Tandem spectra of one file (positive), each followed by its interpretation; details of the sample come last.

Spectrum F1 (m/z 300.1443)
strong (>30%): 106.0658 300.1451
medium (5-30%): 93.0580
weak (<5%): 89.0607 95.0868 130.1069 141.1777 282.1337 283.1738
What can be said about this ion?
Formula candidates: C14H22NO6+ (59% of fragment height). If right, neutral C14H21NO6, [M+H]+. If C14H22NO6+: fragments: 106.0658 C7H8N+, 95.0868 C7H11+, 89.0607 C4H9O2+. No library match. tR 165 s. Energy setting: 40.

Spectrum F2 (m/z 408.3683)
strong (>30%): 81.0707 [C6H9+] 89.0607 95.0867 [C7H11+] 109.1022 [C8H13+] 136.0438 195.1236 [C8H19O5+]
medium (5-30%): 57.0710 [C4H9+] 67.0553 [C5H7+] 69.0708 [C5H9+] 93.0709 [C7H9+] 107.0863 [C8H11+] 121.1019 [C9H13+] 123.1171 [C9H15+] 185.8690 301.7943
Identity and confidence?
Likely formula C22H46O5 ([M+NH4]+, ion C22H50NO5+). A better scan would help confirm this. Estimated probability 0.80. The spectrum may be mixed. tR 162 s. Energy setting: 40.
Candidates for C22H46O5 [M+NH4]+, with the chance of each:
  0.19 2-[2-[2-(2-tetradecoxyethoxy)ethoxy]ethoxy]ethanol, CCCCCCCCCCCCCCOCCOCCOCCOCCO
  0.81 not listed

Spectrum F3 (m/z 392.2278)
strong (>30%): 113.0603 [C6H9O2+]
medium (5-30%): 69.0345 [C4H5O+]
weak (<5%): 149.0243 294.3137 301.7794
Annotation?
[M+NH4]+ of C18H30O8; a weak lead is C=C(C)C(=O)OCCOCCOCCOCCOCCOC(=O)C(=C)C or something close to it. Estimated probability 0.52. tR 162 s. Energy setting: 40.
Candidates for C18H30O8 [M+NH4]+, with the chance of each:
  0.37 C=C(C)C(=O)OCCOCCOCCOCCOCCOC(=O)C(=C)C
  0.63 not listed

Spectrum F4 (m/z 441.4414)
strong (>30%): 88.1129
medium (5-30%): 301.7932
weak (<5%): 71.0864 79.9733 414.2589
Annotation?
Formula candidates: C27H57N2O2+ (67% of fragment height). If right, neutral C27H56N2O2, [M+H]+. If C27H57N2O2+: peaks explained: 88.1129 C5H14N+, 71.0864 C5H11+. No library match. tR 164 s. Energy setting: 40.

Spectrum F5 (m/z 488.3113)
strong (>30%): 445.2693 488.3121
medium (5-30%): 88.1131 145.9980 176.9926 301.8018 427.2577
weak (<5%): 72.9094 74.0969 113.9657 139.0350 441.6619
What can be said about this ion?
Ion formula C23H48NNaO6P+; adduct and structure open. This ion alone may not settle the call. tR 165 s. Energy setting: 40.

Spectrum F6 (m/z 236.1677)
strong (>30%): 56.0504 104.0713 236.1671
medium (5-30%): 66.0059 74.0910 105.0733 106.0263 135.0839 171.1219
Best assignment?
Low-mass fragments fit 104.0713 C4H10NO2+. Formula candidates: C11H26NO2S+ (50% of fragment height). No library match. tR 162 s. Energy setting: 40.

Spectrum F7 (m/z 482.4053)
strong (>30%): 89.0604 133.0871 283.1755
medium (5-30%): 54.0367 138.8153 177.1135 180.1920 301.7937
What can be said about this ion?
Likely formula C25H52O7 ([M+NH4]+, ion C25H56NO7+). A better scan would help confirm this. Estimated probability 0.91. tR 162 s. Energy setting: 40.
Candidates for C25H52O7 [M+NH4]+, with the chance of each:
  0.23 CCCCCCCCCCCCCOCCOCCOCCOCCOCCOCCO
  0.05 CCCCCCCCCCCC(C)OCCOCCOCCOCCOCCOCCO (in silico)
  0.72 not listed

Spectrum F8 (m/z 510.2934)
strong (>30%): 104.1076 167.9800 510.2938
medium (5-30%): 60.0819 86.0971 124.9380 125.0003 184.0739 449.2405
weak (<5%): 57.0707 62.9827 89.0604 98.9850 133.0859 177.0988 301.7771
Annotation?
Low-mass fragments fit 104.1076 C5H14NO+, 86.0971 C5H12N+. No formula scored well. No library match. The spectrum may be mixed. tR 165 s. Energy setting: 40.

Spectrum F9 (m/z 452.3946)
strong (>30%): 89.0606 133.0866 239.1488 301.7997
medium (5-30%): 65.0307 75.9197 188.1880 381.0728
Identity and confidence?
Tentative composition C24H54NO6+. A better scan would help confirm this. tR 163 s. Energy setting: 40.

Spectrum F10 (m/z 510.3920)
strong (>30%): 104.1077 [C5H14NO+] 510.3926 [precursor]
medium (5-30%): 60.0817 [C3H10N+] 86.0973 [C5H12N+] 124.9379 125.0003 [C2H6O4P+] 167.9800 184.0739 [C5H15NO4P+] 449.2411
weak (<5%): 57.0710 62.9828 71.0740 98.9852 182.9799
Which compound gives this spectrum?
Likely formula C26H56NO6P ([M+H]+, ion C26H57NO6P+). Class: Glycerophospholipids. Estimated probability 0.88. tR 164 s. Energy setting: 40.

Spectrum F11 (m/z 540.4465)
strong (>30%): 89.0602 102.1286 133.0862 327.2028 [C14H31O8+]
medium (5-30%): 81.9486 128.9361 266.7306 301.7973 331.8369 356.9880
Which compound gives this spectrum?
Tentative composition C28H62NO8+. Estimated probability 0.81. tR 162 s. Energy setting: 40.

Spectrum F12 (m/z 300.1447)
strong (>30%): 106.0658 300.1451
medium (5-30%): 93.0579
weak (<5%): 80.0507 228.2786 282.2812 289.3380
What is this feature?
Low-mass fragments fit 106.0658 C7H8N+. Formula candidates: C14H22NO6+ (60% of fragment height). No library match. tR 161 s. Energy setting: 40.

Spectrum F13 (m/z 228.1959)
strong (>30%): 55.0551 [C4H7+ (C9H19NO2 lost)] 67.0551 [C5H7+ (C8H19NO2 lost)] 81.0707 [C6H9+ (C7H17NO2 lost)] 95.0862 [C7H11+ (C6H15NO2 lost)] 106.0658 [C7H8N+ (C6H18O2 lost)] 109.1016 [C8H13+ (C5H13NO2 lost)] 141.0008 170.0273 175.1485 [C13H19+ (2 H2O + NH3 lost)] 186.0581
medium (5-30%): 69.0707 [C5H9+ (C8H17NO2 lost)] 71.0500 [C4H7O+ (C9H19NO lost)] 83.0862 [C6H11+ (C7H15NO2 lost)] 95.0495 [C6H7O+ (C7H19NO lost)] 97.1023 [C7H13+ (C6H13NO2 lost)] 206.7836
Identity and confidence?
Likely formula C13H25NO2 ([M+H]+, ion C13H26NO2+). A better scan would help confirm this. Estimated probability 0.78. tR 165 s. Energy setting: 40.

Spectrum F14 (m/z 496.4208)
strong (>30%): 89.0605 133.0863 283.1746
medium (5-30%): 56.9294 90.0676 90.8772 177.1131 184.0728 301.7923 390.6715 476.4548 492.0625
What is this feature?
Ion formula C26H58NO7+; adduct and structure open. A better scan would help confirm this. tR 161 s. Energy setting: 40.

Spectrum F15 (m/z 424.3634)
strong (>30%): 88.1129 89.0606 239.1498 [C10H23O6+ (C12H27N lost)]
medium (5-30%): 216.1484 301.7861
Identity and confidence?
Tentative composition C22H50NO6+. Class: Organooxygen compounds. Estimated probability 0.87. tR 163 s. Energy setting: 40.

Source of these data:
Source: Homo sapiens; Rickettsia parkeri
MS platform: Thermo Q Exactive HF hybrid Orbitrap
Material: A549 cells
Treatment: Rickettsia parkeri infection
Time: 4 days
Strain: A549
Data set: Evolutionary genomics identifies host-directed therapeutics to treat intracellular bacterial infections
